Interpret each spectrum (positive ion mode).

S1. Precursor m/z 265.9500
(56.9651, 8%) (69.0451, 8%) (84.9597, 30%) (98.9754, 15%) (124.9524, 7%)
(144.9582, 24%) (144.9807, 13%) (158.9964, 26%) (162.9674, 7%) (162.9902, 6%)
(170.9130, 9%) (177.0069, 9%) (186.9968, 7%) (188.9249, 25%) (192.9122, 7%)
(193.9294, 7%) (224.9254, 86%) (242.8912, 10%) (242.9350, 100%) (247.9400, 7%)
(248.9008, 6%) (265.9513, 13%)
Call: Likely inorganic or metal-containing ion. Eluted at 0.6 min.

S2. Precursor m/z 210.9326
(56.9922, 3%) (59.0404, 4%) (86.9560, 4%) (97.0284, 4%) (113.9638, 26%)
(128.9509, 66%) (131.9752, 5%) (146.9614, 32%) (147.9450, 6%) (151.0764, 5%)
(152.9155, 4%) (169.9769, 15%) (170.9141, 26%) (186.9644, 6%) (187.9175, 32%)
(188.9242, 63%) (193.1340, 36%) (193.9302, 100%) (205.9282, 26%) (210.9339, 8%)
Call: Likely inorganic or metal-containing ion. Eluted at 2.0 min.

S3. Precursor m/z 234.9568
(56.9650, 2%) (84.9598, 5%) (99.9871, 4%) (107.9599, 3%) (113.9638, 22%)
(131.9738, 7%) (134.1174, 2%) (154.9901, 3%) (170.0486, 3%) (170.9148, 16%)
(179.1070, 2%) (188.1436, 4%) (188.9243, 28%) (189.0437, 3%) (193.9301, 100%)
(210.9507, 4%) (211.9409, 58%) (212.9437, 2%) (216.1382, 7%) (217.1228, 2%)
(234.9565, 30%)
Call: Likely inorganic or metal-containing ion. Eluted at 3.1 min.

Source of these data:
Organism: Mus musculus
Mass spectrometer: Q Exactive
This injection: method: C18 reverse phase, positive mode, Q Exactive; material: serum; treatment: control (no sleep deprivation); strain: C57BL/6N; extract: methanol-water (4:1); health: healthy
Study: ONR Primary - plasma
Tags: sleep, GNPS, plasma, metabolomics
